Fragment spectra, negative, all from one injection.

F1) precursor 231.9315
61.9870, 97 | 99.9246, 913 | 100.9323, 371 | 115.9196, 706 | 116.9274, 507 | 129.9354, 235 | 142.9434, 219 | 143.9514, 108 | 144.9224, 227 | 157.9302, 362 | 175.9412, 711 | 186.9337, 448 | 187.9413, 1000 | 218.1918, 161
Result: Likely inorganic or metal-containing ion. Retention 0.2 min. Energy setting: 30.

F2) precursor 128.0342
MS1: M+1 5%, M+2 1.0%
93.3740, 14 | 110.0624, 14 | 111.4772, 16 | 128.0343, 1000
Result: Ion formula probably C5H6NO3-. This scan alone may not settle the call. Retention 0.2 min. Energy setting: 30.

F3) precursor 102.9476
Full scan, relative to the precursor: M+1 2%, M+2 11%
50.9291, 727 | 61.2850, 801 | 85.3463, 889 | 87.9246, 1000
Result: Likely inorganic or metal-containing ion. This scan alone may not settle the call. Retention 0.2 min. Energy setting: 30.

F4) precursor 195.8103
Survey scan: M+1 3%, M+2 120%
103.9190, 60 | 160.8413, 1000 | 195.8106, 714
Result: Likely inorganic or metal-containing ion. Retention 0.2 min. Energy setting: 30.

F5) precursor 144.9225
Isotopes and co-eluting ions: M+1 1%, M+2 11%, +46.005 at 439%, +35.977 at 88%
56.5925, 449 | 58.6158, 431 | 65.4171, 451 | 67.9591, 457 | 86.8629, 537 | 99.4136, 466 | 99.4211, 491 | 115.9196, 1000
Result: Likely inorganic or metal-containing ion. This scan alone may not settle the call. Retention 0.3 min. Energy setting: 30.

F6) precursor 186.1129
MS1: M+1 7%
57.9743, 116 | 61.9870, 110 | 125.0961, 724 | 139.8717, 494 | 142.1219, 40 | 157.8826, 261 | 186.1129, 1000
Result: Composition C9H16NO3-; not identified further. Retention 0.1 min. Energy setting: 30.

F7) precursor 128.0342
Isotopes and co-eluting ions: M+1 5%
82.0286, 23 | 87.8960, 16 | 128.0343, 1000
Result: Ion formula probably C5H6NO3-. This scan alone may not settle the call. Retention 0.3 min. Energy setting: 30.
Peak formulas, by exact mass: 128.0343: C5H6NO3- (precursor); 82.0286: C4H4NO-

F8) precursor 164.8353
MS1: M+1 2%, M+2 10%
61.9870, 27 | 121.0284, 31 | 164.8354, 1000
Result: Likely inorganic or metal-containing ion. This scan alone may not settle the call. Retention 0.2 min. Energy setting: 30.

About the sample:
Species: Arabidopsis thaliana
Acquired on: Thermo Q Exactive HF hybrid Orbitrap
This injection: material: plant tissue; method: HILIC amide, negative mode
Project: Arabidopsis Nit1 knockout metabolomics
